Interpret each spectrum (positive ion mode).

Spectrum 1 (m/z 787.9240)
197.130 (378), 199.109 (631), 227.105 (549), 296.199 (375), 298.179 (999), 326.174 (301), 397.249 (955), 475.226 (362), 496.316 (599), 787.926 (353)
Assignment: Formula: undetermined. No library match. Retention time: 4.7 min.

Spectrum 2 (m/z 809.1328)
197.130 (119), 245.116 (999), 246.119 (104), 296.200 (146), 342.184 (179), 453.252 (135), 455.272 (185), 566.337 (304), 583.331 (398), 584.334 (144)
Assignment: Formula: undetermined. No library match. Retention time: 4.7 min.

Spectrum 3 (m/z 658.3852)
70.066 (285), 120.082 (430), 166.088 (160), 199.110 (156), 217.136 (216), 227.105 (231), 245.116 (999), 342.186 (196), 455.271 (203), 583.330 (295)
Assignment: Formula: undetermined. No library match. Retention time: 4.7 min.

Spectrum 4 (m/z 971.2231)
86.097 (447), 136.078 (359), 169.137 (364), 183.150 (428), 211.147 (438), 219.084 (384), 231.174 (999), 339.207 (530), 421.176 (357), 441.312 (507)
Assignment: Small ions: 86.097 C5H12N+. Possible markers: 86.097 (leucine or isoleucine immonium). Formula: undetermined. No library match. Retention time: 5.3 min.

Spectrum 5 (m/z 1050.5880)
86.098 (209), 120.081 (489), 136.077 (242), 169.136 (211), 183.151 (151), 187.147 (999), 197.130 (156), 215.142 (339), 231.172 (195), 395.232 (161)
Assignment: Formula: undetermined. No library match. Retention time: 5.3 min.

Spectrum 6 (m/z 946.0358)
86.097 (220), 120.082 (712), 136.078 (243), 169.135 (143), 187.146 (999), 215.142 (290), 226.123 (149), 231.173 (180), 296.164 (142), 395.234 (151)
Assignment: Formula: undetermined. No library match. Retention time: 5.4 min.

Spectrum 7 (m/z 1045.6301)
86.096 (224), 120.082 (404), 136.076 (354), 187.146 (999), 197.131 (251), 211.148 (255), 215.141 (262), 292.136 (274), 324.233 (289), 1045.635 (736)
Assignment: Small ions: 86.096 C5H12N+. Possible markers: 86.096 (leucine or isoleucine immonium). Formula: undetermined. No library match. Retention time: 5.6 min.

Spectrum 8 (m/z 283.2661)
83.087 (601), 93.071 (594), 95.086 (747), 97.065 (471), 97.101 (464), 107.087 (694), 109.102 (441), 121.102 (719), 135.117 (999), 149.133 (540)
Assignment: Formula: undetermined. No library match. Retention time: 7.4 min.

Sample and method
Source given for the study: food metagenome
Instrument: maXis
Study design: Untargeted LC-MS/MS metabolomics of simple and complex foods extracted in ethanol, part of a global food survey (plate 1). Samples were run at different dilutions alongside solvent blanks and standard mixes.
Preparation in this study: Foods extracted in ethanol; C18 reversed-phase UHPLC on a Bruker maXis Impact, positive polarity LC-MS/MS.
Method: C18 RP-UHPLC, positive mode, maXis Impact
Extract: ethanol
Material: food
Dose: 10x dilution
Title: FOOD Project - Plate 1
